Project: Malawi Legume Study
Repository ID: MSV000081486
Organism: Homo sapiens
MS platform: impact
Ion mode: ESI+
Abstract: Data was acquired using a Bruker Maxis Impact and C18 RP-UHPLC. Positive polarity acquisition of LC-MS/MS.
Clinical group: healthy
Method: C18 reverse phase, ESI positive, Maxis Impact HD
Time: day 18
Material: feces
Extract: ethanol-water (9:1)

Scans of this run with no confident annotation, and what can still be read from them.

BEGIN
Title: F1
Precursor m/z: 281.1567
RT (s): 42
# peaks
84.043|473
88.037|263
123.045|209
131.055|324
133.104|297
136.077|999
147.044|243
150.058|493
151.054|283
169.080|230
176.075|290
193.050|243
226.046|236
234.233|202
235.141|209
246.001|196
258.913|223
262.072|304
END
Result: No annotation.

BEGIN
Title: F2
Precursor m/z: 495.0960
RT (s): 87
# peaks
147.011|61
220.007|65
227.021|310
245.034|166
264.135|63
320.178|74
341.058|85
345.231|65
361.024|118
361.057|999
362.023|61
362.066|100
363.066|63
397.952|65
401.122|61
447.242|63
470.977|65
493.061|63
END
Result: Tentative formulas, best first: C22H23O11S+ (score 0.28, explains 64%).

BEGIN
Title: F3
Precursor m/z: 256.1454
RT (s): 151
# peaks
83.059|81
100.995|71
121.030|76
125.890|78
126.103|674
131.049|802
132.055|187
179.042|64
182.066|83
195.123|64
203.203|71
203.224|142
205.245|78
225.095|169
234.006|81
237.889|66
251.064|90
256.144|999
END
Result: Best ion formula, uncertain: C15H18N3O+. Estimated probability 0.55.
Peak assignments: m/z 256.144 C15H18N3O+ (precursor) | m/z 131.049 C9H7O+ (loss of C6H11N3) | m/z 126.103 C6H12N3+ (loss of C9H6O) | m/z 83.059 C4H7N2+ (loss of C11H11NO)

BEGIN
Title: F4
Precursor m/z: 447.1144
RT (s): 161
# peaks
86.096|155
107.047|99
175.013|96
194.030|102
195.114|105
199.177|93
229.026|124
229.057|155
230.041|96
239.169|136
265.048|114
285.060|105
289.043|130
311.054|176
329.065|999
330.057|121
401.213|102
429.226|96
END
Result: Neutral losses: C6H10O5 to 285.060. Small ions: 86.096 C5H12N+. Commonly read as 86.096 (leucine or isoleucine immonium), though other structures fit.

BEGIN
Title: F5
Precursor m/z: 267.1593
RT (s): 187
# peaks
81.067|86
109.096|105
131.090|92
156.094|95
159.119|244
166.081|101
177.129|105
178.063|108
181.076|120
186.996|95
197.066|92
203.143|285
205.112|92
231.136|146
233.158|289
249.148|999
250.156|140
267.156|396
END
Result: Ion C15H23O4+, likely [M+H]+ of C15H22O4; structure open. Estimated probability 0.79.
Chance of each structure for C15H22O4 [M+H]+: CC1=COC2OC3(C)CCC4C(C)CCC1C24OO3, p=0.32 | none of these, p=0.68
Peak assignments: m/z 249.148 C15H21O3+ (loss of H2O) | m/z 231.136 C15H19O2+ (loss of 2 H2O) | m/z 203.143 C14H19O+ (loss of CH2O2 + H2O)

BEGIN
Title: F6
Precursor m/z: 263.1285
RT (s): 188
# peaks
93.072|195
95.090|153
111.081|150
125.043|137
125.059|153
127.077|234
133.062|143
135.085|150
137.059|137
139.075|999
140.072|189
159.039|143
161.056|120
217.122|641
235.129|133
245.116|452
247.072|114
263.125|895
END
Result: Tentative formulas, best first: C15H19O4+ (score 0.92, explains 44%). Under C15H19O4+: main product ions: 245.116 C15H17O3+, 217.122 C14H17O2+, 139.075 C8H11O2+, 137.059 C8H9O2+, 125.059 C7H9O2+, 111.081 C7H11O+. Neutral losses: H2O to 245.116, CH2O2 to 217.122.

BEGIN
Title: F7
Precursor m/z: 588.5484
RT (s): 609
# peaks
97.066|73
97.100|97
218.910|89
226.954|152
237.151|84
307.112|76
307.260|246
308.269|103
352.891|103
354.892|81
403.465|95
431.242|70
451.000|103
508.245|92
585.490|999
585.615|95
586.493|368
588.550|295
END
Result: Small ions: 97.100 C7H13+, 97.066 C6H9O+.
